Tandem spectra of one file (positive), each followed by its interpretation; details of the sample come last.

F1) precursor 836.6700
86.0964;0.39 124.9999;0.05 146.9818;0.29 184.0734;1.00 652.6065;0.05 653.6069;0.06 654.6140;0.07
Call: Ion formula probably C47H93N2NaO6P+. What was isolated is the M+1 isotope of that ion. (p = 0.82). Observed at 337 s.

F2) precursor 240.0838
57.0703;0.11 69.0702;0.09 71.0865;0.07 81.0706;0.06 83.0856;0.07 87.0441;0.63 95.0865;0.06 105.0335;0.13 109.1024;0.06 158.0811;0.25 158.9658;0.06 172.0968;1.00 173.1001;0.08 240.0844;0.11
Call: Ion formula probably C9H15NNaO5+. This ion alone may not settle the call. (p = 0.57). Observed at 322 s.
Fragment ions: m/z 240.0844 C9H15NNaO5+ precursor; m/z 172.0968 C8H14NO3+ loss of CHNaO2; m/z 158.0811 C7H12NO3+ loss of C2H3NaO2; m/z 105.0335 C7H5O+; m/z 95.0865 C7H11+; m/z 87.0441 C4H7O2+; m/z 83.0856 C6H11+; m/z 81.0706 C6H9+; m/z 71.0865 C5H11+; m/z 69.0702 C5H9+; m/z 57.0703 C4H9+

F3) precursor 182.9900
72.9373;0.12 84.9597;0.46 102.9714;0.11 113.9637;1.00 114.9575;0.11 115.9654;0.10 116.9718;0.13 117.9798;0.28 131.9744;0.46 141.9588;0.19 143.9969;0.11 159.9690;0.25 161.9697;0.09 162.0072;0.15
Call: Likely inorganic or metal-containing ion. (p = 0.80). Observed at 238 s.

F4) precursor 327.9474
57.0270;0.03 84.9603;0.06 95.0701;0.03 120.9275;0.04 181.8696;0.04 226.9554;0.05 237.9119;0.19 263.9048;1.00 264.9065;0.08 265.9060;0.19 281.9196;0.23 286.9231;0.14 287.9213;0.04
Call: Likely inorganic or metal-containing ion. (p = 0.80). Observed at 248 s.

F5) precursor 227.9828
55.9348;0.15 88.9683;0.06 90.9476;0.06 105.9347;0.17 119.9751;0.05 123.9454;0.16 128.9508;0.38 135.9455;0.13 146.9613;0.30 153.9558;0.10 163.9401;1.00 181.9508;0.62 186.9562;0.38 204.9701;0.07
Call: Likely inorganic or metal-containing ion. (p = 0.80). Observed at 255 s.

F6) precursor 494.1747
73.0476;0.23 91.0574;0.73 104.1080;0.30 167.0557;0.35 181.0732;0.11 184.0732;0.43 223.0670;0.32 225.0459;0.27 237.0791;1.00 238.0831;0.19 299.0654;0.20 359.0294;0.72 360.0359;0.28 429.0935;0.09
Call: Likely siloxane background ion. (p = 0.95). Observed at 309 s.

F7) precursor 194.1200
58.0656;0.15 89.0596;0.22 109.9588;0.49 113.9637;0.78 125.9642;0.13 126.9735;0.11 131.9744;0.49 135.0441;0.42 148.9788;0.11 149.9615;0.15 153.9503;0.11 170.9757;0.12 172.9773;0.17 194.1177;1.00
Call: No confident match or formula. Observed at 243 s.

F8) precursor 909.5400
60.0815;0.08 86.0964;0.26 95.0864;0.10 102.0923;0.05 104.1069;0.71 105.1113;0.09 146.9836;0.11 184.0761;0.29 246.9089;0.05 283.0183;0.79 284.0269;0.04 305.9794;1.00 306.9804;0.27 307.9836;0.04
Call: Not annotated. Observed at 323 s.

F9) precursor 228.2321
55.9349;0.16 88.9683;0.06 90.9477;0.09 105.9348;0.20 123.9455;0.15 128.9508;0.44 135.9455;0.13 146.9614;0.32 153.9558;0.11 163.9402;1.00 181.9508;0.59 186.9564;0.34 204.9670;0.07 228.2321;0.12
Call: Likely inorganic or metal-containing ion. (p = 0.80). Observed at 235 s.

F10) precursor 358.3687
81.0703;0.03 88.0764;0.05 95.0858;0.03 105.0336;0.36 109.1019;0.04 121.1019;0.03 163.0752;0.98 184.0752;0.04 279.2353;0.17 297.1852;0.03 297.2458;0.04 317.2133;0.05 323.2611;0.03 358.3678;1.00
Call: The ion is C22H48NO2+. Observed at 313 s.

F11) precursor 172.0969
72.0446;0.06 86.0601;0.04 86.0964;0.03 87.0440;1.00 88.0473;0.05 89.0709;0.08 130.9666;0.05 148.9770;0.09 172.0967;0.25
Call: Ion formula probably C8H14NO3+. This scan alone may not settle the call. (p = 0.89). Observed at 317 s.
Fragment ions: m/z 172.0967 C8H14NO3+ precursor; m/z 87.0440 C4H7O2+ loss of C4H7NO; m/z 72.0446 C3H6NO+

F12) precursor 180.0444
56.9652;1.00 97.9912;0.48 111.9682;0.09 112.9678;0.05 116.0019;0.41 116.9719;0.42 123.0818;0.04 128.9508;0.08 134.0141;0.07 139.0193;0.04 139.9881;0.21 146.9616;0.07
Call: Probably not a sample metabolite as such: calcium adduct ion, CaC6H10N3O+. (p = 0.94). Observed at 259 s.

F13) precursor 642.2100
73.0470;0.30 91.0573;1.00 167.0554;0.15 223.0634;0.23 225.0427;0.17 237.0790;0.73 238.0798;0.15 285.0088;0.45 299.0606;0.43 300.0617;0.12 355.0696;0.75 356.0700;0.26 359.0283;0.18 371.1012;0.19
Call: Likely siloxane background ion. (p = 0.95). Observed at 334 s.

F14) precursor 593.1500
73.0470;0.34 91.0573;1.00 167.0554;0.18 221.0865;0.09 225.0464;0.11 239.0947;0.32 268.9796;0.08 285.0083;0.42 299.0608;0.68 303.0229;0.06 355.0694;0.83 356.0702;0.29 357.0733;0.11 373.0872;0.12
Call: Likely siloxane background ion. (p = 0.95). Observed at 340 s.

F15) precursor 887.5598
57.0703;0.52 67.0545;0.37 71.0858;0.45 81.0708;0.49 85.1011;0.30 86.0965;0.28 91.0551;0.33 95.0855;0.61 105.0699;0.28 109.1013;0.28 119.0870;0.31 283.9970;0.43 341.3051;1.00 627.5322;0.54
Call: Not annotated. Observed at 318 s.

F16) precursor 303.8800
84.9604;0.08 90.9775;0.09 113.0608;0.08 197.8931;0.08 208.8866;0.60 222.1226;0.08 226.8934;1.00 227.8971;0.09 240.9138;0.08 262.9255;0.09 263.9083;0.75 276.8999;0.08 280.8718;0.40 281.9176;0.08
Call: Likely inorganic or metal-containing ion. (p = 0.80). Observed at 265 s.

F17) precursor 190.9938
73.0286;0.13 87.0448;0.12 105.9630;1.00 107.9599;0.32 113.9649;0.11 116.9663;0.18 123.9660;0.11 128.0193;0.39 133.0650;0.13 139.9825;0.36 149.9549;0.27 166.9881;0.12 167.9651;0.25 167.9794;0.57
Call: Likely inorganic or metal-containing ion. This scan alone may not settle the call. (p = 0.78). Observed at 241 s.

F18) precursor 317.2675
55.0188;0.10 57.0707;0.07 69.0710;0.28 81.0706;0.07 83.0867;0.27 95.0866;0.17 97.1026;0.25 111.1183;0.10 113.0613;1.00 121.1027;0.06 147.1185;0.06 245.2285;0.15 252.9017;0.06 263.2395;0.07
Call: No confident match or formula. Observed at 275 s.

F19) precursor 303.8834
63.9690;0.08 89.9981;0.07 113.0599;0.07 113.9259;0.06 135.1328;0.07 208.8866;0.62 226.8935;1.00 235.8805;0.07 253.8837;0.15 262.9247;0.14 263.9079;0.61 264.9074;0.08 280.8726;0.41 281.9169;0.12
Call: Likely inorganic or metal-containing ion. (p = 0.80). Observed at 276 s.

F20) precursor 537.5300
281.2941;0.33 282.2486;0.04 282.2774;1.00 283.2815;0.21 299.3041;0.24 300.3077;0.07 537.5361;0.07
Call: Tentatively N-[2-(hexadecanoylamino)ethyl]hexadecanamide, CCCCCCCCCCCCCCCC(=O)NCCNC(=O)CCCCCCCCCCCCCCC or a related isomer (C34H68N2O2, [M+H]+). Likely class: Fatty Acyls. (p = 0.68). Observed at 331 s.
Possible structures for C34H68N2O2 [M+H]+ (probability): N-[2-(hexadecanoylamino)ethyl]hexadecanamide, CCCCCCCCCCCCCCCC(=O)NCCNC(=O)CCCCCCCCCCCCCCC 0.68; other 0.32
Fragment ions: m/z 537.5361 C34H69N2O2+ precursor; m/z 299.3041 C18H39N2O+; m/z 282.2774 C18H36NO+; m/z 281.2941 C18H37N2+

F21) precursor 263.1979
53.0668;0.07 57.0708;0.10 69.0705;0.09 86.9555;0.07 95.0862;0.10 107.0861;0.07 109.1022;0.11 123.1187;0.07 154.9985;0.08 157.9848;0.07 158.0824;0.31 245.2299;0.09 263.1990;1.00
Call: The ion is C15H28NaO2+. This ion alone may not settle the call. Observed at 313 s.

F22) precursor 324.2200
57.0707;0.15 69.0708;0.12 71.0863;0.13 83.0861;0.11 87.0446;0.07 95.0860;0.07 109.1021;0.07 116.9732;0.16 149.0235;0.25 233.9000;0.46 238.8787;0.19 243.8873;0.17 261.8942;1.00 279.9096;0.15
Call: Unknown. Observed at 319 s.

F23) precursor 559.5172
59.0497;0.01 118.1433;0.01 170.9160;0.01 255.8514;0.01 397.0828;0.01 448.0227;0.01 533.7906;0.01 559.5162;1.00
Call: The ion is C34H68N2NaO2+. This ion alone may not settle the call. Observed at 338 s.

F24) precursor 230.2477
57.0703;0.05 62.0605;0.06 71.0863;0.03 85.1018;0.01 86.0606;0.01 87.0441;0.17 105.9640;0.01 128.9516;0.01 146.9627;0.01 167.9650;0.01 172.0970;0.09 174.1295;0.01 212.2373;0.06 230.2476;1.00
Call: The ion is C14H32NO+. This scan alone may not settle the call. Observed at 245 s.

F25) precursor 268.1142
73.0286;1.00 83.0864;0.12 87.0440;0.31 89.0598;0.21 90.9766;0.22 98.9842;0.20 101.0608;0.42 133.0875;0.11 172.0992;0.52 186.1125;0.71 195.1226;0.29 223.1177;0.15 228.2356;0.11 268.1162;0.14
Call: Unassigned. Observed at 340 s.

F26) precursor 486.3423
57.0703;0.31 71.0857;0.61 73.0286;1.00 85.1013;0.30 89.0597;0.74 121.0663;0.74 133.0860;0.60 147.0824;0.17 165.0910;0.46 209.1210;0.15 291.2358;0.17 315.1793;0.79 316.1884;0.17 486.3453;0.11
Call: Ion C26H48NO7+, likely [M+NH4]+ of C26H44O7; structure open. (p = 0.81). Observed at 331 s.
Fragment ions: m/z 486.3453 C26H48NO7+ precursor; m/z 315.1793 C16H27O6+; m/z 209.1210 C15H15N+•; m/z 165.0910 C10H13O2+; m/z 85.1013 C6H13+; m/z 73.0286 C3H5O2+; m/z 71.0857 C5H11+; m/z 57.0703 C4H9+

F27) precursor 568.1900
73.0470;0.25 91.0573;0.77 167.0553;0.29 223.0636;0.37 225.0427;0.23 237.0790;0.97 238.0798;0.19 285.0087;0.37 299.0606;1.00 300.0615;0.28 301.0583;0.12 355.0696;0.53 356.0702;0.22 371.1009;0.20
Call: Likely siloxane background ion. (p = 0.95). Observed at 341 s.

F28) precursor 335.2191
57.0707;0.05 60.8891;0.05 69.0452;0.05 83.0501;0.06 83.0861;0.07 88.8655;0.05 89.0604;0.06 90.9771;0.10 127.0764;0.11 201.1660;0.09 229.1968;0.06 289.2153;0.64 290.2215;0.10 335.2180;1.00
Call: Ion formula probably C18H32NaO4+. (p = 0.70). Observed at 315 s.
Fragment ions: m/z 335.2180 C18H32NaO4+ precursor; m/z 289.2153 C17H30NaO2+ loss of CH2O2; m/z 127.0764 C7H11O2+; m/z 83.0861 C6H11+; m/z 83.0501 C5H7O+; m/z 57.0707 C4H9+

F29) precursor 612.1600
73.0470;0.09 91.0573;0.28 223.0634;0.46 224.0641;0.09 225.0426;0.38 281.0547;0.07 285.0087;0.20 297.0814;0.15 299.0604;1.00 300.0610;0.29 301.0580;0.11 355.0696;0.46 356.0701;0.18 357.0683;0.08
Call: Likely siloxane background ion. (p = 0.95). Observed at 338 s.

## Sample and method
MS platform: Q Exactive
Preparation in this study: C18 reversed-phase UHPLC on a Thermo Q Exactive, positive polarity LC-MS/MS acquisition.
Run type: pooled QC
Method: C18 RP-UHPLC, positive mode, Q Exactive
Dataset: ONR HumanStudy
